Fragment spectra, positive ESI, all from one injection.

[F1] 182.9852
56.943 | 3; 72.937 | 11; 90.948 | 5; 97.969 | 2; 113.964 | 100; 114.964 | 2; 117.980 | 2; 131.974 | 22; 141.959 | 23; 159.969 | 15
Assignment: Reads as inorganic or metal-containing ion. Retention time: 16 s.

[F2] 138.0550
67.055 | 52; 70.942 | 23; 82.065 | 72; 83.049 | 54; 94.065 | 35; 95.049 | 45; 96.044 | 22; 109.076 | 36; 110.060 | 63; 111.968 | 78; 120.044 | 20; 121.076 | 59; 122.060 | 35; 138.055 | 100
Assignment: Losses from the precursor: CO to 110.060, C2H2O to 96.044, HNCO to 95.049, CO2 to 94.065. Fragment formulas: 110.060 C6H8NO+, 95.049 C6H7O+, 94.065 C6H8N+, 83.049 C5H7O+, 82.065 C5H8N+, 67.055 C5H7+. Composition C7H8NO2+; not identified further. Retention time: 27 s.

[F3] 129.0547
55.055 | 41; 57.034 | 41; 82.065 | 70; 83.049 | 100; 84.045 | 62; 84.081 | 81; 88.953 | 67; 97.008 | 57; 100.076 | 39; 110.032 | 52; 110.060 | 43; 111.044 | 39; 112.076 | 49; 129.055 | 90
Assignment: Losses from the precursor: H2O to 111.044, CH2O2 to 83.049, C2H2O3 to 55.055. Low-mass fragments fit 111.044 C6H7O2+, 84.045 C4H6NO+, 83.049 C5H7O+, 57.034 C3H5O+, 55.055 C4H7+. Retention time: 6 s.

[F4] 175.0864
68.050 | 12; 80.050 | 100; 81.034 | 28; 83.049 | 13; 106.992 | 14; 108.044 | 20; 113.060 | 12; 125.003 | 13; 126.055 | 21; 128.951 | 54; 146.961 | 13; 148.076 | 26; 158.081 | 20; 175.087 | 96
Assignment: Losses from the precursor: HCN to 148.076. Ion formula probably C10H11N2O+. This scan alone may not settle the call. Retention time: 8 s.

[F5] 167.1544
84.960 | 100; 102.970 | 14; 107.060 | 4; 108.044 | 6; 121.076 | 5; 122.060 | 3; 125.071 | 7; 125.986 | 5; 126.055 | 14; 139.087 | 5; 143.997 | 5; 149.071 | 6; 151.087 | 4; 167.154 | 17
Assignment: No confident match or formula. Retention time: 4 s.

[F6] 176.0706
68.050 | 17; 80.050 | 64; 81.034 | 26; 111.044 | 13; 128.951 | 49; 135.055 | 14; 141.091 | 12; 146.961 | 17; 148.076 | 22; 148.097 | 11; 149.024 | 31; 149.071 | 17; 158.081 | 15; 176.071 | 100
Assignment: Losses from the precursor: CO to 148.076. Ion formula probably C10H10NO2+. This scan alone may not settle the call. Retention time: 33 s.

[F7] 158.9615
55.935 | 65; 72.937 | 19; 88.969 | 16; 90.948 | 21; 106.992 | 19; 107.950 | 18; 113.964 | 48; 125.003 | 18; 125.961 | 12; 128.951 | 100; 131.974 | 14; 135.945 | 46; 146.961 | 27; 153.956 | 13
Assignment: Reads as inorganic or metal-containing ion. Retention time: 4 s.

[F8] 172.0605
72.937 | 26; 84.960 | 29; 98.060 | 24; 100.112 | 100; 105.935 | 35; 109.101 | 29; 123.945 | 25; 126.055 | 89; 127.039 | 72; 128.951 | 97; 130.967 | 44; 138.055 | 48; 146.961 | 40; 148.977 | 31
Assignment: Losses from the precursor: CH3NO to 127.039, CH2O2 to 126.055, C2H2O3 to 98.060. Composition C7H10NO4+; not identified further. This scan alone may not settle the call. Some main peaks are unassigned, so the spectrum may be mixed. Retention time: 19 s.

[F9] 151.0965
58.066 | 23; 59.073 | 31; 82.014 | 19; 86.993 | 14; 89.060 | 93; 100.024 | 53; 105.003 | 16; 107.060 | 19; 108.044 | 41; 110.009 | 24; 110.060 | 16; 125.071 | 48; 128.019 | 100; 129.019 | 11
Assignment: C6H15O4+; most likely C6H14O4 as [M+H]+. No structure assigned. Some main peaks are unassigned, so the spectrum may be mixed. Retention time: 22 s.

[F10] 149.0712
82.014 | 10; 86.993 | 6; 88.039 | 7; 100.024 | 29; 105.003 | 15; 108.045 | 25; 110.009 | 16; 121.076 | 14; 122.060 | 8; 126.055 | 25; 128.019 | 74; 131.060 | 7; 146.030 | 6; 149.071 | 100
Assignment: Losses from the precursor: HCN to 122.060, CO to 121.076. Composition C8H9N2O+; not identified further. This scan alone may not settle the call. Some main peaks are unassigned, so the spectrum may be mixed. Retention time: 19 s.

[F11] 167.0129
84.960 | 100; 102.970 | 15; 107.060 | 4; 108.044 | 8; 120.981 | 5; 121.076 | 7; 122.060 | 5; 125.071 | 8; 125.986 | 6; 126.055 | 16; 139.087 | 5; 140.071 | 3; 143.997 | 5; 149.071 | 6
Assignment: Probably not a sample metabolite as such: calcium adduct ion, CaC5H7N2O2+. Retention time: 6 s.

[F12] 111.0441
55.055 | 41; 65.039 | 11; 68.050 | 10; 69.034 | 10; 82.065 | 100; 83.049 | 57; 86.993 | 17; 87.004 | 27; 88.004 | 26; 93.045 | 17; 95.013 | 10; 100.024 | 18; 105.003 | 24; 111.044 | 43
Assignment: Losses from the precursor: CO to 83.049, C2H2O to 69.034, CH2O2 to 65.039. Assigned ions: 83.049 C5H7O+, 69.034 C4H5O+, 65.039 C5H5+, 55.055 C4H7+. C6H7O2+; most likely C6H6O2 as [M+H]+. No structure assigned. Retention time: 15 s.

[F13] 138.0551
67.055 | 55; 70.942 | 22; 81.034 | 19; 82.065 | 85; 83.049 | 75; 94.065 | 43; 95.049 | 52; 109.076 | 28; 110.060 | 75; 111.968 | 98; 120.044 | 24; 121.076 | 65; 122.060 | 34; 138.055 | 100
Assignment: Losses from the precursor: H2O to 120.044, CO to 110.060, HNCO to 95.049, CO2 to 94.065. Fragment formulas: 110.060 C6H8NO+, 95.049 C6H7O+, 94.065 C6H8N+, 83.049 C5H7O+, 82.065 C5H8N+, 67.055 C5H7+. Composition C7H8NO2+; not identified further. Retention time: 5 s.

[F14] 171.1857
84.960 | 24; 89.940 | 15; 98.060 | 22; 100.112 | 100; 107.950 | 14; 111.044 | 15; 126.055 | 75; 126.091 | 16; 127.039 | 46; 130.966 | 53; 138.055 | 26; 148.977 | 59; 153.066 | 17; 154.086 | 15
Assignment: Composition C10H23N2+; not identified further. This scan alone may not settle the call. Some main peaks are unassigned, so the spectrum may be mixed. Retention time: 5 s.

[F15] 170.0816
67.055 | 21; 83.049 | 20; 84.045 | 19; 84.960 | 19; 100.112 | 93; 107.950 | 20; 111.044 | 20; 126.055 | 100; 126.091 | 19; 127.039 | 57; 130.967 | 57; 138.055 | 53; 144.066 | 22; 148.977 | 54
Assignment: Losses from the precursor: CH4O to 138.055, CO2 to 126.091. Ion formula probably C8H12NO3+. This scan alone may not settle the call. Retention time: 8 s.

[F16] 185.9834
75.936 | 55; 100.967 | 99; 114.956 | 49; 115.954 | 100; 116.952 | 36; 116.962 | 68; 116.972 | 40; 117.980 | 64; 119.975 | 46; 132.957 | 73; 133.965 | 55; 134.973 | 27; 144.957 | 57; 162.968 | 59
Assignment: Reads as inorganic or metal-containing ion. Retention time: 14 s.

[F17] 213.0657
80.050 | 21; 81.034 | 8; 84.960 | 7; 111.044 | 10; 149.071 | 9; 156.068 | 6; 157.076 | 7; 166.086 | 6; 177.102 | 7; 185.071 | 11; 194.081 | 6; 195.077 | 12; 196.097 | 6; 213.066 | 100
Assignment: Losses from the precursor: CO to 185.071. Assigned ions: 185.071 C11H9N2O+, 157.076 C10H9N2+, 81.034 C5H5O+. Ion formula probably C12H9N2O2+. Retention time: 25 s.

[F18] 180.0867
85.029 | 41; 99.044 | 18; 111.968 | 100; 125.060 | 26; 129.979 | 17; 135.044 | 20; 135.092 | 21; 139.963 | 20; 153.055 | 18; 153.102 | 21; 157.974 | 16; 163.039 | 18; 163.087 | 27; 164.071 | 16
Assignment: Fragment formulas: 99.044 C5H7O2+, 85.029 C4H5O2+. Ion formula probably C6H14NO5+. Some main peaks are unassigned, so the spectrum may be mixed. Retention time: 17 s.

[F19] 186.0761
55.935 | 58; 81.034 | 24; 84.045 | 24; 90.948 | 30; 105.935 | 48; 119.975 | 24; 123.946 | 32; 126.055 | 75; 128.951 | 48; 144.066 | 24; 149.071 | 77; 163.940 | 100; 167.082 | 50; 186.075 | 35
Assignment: Losses from the precursor: C2H2O to 144.066, C2H4O2 to 126.055. Composition C8H12NO4+; not identified further. This scan alone may not settle the call. Some main peaks are unassigned, so the spectrum may be mixed. Retention time: 11 s.

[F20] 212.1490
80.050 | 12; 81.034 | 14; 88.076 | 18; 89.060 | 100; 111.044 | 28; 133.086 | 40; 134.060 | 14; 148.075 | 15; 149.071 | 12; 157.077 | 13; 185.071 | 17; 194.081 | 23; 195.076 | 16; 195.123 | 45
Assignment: Losses from the precursor: NH3 to 195.123. Fragments: 195.123 C8H19O5+, 133.086 C6H13O3+, 111.044 C6H7O2+, 89.060 C4H9O2+. Ion formula probably C8H22NO5+. Retention time: 32 s.

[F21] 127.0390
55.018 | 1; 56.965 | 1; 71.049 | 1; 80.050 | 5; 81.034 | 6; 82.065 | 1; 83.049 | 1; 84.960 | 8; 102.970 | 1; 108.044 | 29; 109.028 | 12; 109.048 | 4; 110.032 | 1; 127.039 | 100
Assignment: Losses from the precursor: H2O to 109.028, CH2O2 to 81.034. Main product ions: 109.028 C6H5O2+, 81.034 C5H5O+. Composition C6H7O3+; not identified further. Retention time: 2 s.

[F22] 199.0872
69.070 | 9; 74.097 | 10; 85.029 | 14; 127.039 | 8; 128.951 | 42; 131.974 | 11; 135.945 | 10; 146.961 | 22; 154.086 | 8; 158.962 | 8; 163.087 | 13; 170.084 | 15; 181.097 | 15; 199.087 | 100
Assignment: Low-mass fragments fit 69.070 C5H9+. Retention time: 9 s.

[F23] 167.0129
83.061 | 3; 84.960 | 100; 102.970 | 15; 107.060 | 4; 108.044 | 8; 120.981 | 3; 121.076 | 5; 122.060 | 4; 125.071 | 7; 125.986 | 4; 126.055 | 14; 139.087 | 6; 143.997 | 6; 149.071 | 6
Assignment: Probably not a sample metabolite as such: calcium adduct ion, CaC5H7N2O2+. Retention time: 31 s.

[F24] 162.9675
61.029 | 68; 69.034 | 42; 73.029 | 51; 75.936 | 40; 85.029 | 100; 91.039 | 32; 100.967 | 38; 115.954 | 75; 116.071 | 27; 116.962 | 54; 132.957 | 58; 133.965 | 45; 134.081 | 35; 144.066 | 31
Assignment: Reads as inorganic or metal-containing ion. This scan alone may not settle the call. Retention time: 14 s.

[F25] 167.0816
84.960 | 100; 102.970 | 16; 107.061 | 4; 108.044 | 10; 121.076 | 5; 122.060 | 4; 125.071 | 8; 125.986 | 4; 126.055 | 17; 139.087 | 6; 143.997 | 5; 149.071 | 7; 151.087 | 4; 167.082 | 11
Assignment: Main product ions: 149.071 C8H9N2O+, 126.055 C6H8NO2+, 125.071 C6H9N2O+, 108.044 C6H6NO+. C8H11N2O2+; most likely C8H10N2O2 as [M+H]+. No structure assigned. Some main peaks are unassigned, so the spectrum may be mixed. Retention time: 18 s.

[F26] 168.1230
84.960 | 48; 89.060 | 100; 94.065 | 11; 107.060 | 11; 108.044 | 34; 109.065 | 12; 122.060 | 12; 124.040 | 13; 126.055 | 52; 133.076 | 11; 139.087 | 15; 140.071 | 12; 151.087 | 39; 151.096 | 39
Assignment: Losses from the precursor: NH3 to 151.096. Peaks explained: 151.096 C6H15O4+, 89.060 C4H9O2+. Ion formula probably C6H18NO4+. Some main peaks are unassigned, so the spectrum may be mixed. Retention time: 23 s.

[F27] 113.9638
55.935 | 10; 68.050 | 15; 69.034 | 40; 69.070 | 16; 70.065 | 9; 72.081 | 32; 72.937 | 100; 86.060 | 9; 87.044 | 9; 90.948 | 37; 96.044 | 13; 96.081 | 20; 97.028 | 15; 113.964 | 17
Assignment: Probably not a sample metabolite as such: iron adduct ion, FeC2H4NO+. This scan alone may not settle the call. Retention time: 4 s.

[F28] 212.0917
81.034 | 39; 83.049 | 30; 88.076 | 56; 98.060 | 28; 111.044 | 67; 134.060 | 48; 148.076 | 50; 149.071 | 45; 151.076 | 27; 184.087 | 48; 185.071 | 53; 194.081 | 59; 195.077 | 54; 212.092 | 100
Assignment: Losses from the precursor: H2O to 194.081, CH2O2 + H2O to 148.076, C5H7NO3 to 83.049. Low-mass fragments fit 111.044 C6H7O2+, 98.060 C5H8NO+, 88.076 C4H10NO+, 83.049 C5H7O+, 81.034 C5H5O+. Candidate ion formulas, none certain: C10H14NO4+ (57% of fragment height). If right, neutral C10H13NO4, [M+H]+. Retention time: 19 s.

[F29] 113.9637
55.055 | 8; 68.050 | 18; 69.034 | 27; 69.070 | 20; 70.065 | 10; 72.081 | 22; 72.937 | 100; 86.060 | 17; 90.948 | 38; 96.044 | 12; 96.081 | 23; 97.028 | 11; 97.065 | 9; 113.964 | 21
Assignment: Probably not a sample metabolite as such: iron adduct ion, FeC2H4NO+. Retention time: 28 s.

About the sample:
Instrument: Q Exactive
Sample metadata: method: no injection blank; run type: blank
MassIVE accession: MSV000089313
